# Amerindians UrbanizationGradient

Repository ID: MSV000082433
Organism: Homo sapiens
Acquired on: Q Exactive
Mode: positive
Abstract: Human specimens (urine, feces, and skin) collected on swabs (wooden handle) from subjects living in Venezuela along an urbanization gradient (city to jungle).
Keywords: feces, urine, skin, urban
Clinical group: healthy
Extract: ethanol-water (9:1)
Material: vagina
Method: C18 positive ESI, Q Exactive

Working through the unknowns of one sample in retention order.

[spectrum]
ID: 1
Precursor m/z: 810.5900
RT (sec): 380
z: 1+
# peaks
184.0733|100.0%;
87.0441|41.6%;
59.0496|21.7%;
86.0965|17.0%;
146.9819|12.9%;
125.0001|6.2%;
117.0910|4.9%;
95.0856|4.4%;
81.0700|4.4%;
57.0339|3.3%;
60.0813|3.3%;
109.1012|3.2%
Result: Low-mass fragments fit 87.0441 C4H7O2+, 86.0965 C5H12N+, 59.0496 C3H7O+.

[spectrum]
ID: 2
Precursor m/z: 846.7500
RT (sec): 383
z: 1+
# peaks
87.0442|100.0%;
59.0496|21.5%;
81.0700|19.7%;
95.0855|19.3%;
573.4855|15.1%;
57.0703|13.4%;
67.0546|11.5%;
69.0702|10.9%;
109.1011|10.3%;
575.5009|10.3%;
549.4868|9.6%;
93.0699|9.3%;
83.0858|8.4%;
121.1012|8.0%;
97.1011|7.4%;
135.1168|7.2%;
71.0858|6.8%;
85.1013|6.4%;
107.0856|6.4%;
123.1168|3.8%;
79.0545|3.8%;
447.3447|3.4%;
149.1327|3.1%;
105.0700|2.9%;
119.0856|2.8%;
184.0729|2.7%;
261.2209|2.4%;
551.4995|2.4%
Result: Low-mass fragments fit 135.1168 C10H15+, 109.1011 C8H13+, 107.0856 C8H11+, 97.1011 C7H13+, 95.0855 C7H11+, 93.0699 C7H9+, 87.0442 C4H7O2+, 85.1013 C6H13+, 83.0858 C6H11+, 81.0700 C6H9+, 71.0858 C5H11+, 69.0702 C5H9+, 67.0546 C5H7+, 59.0496 C3H7O+, 57.0703 C4H9+.

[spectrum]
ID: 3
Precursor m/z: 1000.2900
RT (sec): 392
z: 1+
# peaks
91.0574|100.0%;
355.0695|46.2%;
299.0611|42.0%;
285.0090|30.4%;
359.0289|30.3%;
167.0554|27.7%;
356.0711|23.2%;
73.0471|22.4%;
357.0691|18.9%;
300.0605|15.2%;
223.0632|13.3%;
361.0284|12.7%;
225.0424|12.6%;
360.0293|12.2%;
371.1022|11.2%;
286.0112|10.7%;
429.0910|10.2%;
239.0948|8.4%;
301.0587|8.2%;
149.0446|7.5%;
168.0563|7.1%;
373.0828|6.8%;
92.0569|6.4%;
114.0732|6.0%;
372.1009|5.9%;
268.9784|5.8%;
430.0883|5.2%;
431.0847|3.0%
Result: Reads as siloxane background ion.

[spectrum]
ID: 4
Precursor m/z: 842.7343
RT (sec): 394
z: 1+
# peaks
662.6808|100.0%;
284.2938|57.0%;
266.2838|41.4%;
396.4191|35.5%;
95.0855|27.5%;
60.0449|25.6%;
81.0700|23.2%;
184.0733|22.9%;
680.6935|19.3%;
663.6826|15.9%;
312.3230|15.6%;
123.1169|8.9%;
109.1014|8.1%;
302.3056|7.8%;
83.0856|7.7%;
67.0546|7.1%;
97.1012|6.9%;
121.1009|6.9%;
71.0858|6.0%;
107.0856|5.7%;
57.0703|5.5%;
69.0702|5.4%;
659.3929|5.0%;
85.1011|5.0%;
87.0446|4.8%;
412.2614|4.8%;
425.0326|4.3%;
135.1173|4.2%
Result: A weak lead: HexCer 44:1;O2, C50H97NO8, [M+H]+. What was isolated is the M+2 isotope of that ion.

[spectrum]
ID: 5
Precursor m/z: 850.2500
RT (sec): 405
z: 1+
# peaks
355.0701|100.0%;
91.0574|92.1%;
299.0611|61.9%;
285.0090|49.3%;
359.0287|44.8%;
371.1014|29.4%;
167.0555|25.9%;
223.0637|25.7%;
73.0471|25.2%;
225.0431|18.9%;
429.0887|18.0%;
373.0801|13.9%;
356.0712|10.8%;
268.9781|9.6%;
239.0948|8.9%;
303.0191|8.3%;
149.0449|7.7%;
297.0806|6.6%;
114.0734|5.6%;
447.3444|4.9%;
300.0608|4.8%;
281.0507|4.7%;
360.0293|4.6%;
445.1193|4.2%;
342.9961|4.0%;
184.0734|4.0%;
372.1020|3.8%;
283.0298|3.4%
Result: Reads as siloxane background ion.

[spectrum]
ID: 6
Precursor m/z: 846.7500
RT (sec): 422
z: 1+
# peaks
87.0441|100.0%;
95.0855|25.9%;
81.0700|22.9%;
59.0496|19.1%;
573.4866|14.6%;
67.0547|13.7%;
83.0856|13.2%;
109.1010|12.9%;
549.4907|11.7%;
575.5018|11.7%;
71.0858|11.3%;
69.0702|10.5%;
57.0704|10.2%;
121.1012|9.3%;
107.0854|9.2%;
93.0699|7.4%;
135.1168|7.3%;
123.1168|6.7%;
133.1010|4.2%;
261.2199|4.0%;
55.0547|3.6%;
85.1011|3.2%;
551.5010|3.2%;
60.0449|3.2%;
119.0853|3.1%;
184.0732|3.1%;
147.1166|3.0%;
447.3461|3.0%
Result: Tentative composition C53H100NO6+.
Annotated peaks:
- 57.0704 C4H9+
- 59.0496 C3H7O+
- 67.0547 C5H7+
- 69.0702 C5H9+
- 71.0858 C5H11+
- 81.0700 C6H9+
- 83.0856 C6H11+
- 87.0441 C4H7O2+
- 93.0699 C7H9+
- 95.0855 C7H11+
- 107.0854 C8H11+
- 109.1010 C8H13+
- 123.1168 C9H15+
- 135.1168 C10H15+
- 549.4907 C35H65O4+
- 573.4866 C37H65O4+
- 575.5018 C37H67O4+

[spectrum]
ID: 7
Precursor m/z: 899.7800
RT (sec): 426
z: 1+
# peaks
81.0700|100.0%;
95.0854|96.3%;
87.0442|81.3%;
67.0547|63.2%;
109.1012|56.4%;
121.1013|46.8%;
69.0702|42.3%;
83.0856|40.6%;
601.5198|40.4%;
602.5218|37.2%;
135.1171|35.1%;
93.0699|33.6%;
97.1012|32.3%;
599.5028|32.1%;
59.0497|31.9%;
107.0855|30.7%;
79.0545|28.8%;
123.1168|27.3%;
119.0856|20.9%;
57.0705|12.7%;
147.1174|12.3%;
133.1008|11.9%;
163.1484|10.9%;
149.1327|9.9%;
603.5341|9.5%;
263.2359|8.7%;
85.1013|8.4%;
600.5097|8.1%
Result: Low-mass fragments fit 163.1484 C12H19+, 149.1327 C11H17+, 147.1174 C11H15+, 135.1171 C10H15+, 123.1168 C9H15+, 119.0856 C9H11+, 109.1012 C8H13+, 107.0855 C8H11+, 97.1012 C7H13+, 95.0854 C7H11+, 93.0699 C7H9+, 87.0442 C4H7O2+, 85.1013 C6H13+, 83.0856 C6H11+, 81.0700 C6H9+, 79.0545 C6H7+, 69.0702 C5H9+, 67.0547 C5H7+, 59.0497 C3H7O+, 57.0705 C4H9+.

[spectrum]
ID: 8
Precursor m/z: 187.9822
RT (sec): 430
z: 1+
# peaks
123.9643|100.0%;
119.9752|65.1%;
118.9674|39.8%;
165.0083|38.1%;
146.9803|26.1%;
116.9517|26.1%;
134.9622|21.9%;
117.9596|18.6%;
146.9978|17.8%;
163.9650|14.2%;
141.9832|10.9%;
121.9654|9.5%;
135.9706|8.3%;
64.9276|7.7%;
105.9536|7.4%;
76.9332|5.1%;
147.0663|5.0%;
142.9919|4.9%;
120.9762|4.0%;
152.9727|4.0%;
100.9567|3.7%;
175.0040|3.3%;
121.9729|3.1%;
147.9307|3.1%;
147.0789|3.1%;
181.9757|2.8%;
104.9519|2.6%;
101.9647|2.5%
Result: Reads as inorganic or metal-containing ion.

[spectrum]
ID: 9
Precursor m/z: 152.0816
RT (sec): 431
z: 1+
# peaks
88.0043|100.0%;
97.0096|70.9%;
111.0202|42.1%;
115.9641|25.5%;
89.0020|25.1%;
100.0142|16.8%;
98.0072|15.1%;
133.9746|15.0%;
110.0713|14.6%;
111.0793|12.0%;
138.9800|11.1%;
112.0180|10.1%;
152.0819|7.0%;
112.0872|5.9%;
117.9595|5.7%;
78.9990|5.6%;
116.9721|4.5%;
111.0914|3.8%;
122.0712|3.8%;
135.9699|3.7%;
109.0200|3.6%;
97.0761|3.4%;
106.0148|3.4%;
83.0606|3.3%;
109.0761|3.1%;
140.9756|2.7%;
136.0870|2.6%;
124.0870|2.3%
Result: Tentative composition C7H10N3O+. This spectrum alone may not be enough to confirm it. Much of the strong signal is not assigned to this ion.

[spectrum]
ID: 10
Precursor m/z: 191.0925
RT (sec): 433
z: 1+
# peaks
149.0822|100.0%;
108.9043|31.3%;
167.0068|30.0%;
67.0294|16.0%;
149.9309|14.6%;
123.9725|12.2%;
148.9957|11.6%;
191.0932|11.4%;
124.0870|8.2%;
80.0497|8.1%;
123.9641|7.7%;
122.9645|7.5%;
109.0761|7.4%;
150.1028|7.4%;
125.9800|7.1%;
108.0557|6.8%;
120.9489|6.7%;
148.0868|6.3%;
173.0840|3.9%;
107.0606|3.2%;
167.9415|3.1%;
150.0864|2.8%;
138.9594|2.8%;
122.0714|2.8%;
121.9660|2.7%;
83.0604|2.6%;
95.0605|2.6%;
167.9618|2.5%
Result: Likely formula C9H10N4O ([M+H]+, ion C9H11N4O+).
Annotated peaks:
- 67.0294 C3H3N2+ loss of C6H8N2O
- 80.0497 C5H6N+ loss of C4H5N3O
- 108.0557 C5H6N3+ loss of C4H5NO
- 109.0761 C6H9N2+ loss of C3H2N2O
- 124.0870 C6H10N3+ loss of C3HNO
- 148.0868 C8H10N3+ loss of HNCO
- 149.0822 C7H9N4+ loss of C2H2O
- 191.0932 C9H11N4O+ precursor

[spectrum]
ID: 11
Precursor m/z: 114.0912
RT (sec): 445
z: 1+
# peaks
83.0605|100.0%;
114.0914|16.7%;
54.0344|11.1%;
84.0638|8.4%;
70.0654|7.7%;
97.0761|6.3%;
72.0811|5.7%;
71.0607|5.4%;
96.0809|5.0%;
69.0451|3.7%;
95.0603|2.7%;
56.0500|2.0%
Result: Composition C6H12NO+; not identified further. Much of the strong signal is not assigned to this ion.

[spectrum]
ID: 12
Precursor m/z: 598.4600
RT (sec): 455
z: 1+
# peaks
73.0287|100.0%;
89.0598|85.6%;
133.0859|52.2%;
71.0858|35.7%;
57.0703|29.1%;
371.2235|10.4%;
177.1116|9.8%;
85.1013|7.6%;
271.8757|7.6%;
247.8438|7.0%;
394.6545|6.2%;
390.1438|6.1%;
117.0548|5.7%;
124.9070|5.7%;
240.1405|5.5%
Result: Low-mass fragments fit 117.0548 C5H9O3+, 89.0598 C4H9O2+, 85.1013 C6H13+, 73.0287 C3H5O2+, 71.0858 C5H11+, 57.0703 C4H9+. Often a marker: 89.0598 (polyethylene glycol unit); isomers are possible.

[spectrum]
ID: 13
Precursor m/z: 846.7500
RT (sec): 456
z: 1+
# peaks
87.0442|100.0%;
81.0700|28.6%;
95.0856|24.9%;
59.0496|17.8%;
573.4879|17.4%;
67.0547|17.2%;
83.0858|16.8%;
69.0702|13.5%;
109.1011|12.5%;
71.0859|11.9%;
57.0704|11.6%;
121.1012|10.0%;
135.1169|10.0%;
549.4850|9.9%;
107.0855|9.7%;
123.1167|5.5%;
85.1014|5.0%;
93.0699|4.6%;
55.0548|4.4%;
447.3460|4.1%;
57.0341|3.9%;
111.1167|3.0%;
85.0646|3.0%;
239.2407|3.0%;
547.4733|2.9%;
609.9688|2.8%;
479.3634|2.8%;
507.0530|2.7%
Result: Likely formula C53H96O6 ([M+NH4]+, ion C53H100NO6+). A better scan would help confirm this.
Annotated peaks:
- 55.0548 C4H7+
- 57.0704 C4H9+
- 59.0496 C3H7O+
- 67.0547 C5H7+
- 69.0702 C5H9+
- 71.0859 C5H11+
- 81.0700 C6H9+
- 83.0858 C6H11+
- 85.1014 C6H13+
- 87.0442 C4H7O2+
- 93.0699 C7H9+
- 95.0856 C7H11+
- 107.0855 C8H11+
- 109.1011 C8H13+
- 123.1167 C9H15+
- 135.1169 C10H15+
- 447.3460 C28H47O4+
- 549.4850 C35H65O4+
- 573.4879 C37H65O4+

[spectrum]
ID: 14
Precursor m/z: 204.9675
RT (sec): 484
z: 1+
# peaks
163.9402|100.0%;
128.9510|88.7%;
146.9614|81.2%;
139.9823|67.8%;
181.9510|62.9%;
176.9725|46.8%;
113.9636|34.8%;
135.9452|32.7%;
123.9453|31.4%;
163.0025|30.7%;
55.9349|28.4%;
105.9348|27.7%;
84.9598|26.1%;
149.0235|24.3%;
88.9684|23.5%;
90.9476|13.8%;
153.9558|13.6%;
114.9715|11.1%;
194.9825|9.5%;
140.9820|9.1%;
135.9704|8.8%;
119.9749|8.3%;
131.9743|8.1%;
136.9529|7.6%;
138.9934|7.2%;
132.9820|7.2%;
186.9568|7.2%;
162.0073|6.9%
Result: Reads as inorganic or metal-containing ion.

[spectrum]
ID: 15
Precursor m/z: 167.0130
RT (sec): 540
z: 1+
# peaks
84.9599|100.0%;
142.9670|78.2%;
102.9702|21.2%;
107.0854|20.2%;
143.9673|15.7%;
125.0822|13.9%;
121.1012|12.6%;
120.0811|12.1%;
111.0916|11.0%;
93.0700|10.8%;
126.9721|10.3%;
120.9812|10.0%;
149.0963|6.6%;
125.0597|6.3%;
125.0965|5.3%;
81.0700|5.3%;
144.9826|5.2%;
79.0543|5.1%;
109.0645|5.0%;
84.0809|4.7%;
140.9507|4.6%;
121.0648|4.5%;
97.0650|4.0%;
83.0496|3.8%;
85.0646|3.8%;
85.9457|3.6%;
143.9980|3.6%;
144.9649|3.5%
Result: Reads as inorganic or metal-containing ion. A better scan would help confirm this.

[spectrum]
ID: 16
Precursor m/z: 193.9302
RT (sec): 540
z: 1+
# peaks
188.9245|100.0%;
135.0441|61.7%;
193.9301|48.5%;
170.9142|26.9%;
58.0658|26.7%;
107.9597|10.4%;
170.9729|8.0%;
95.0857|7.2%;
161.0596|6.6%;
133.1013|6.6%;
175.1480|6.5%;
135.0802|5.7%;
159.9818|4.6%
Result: Reads as inorganic or metal-containing ion. A better scan would help confirm this.
